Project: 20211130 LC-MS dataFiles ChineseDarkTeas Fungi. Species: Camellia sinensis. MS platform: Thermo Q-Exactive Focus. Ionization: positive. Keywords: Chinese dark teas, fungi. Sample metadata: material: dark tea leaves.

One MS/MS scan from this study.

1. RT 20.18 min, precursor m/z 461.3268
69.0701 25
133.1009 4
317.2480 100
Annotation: Tentative composition C28H45O5+.
Peak formulas, by exact mass: 69.0701 = C5H9+ | 133.1009 = C10H13+ | 317.2480 = C21H33O2+ (C7H12O3 lost)
Candidates for C28H44O5 [M+H]+, with the chance of each: Chaxine D, CC(C)C(C)CCC(C)C1CCC2C(=CC(=O)OC3(C)CCC(O)CC3=O)C(=O)CCC21C: 11% | other: 89%
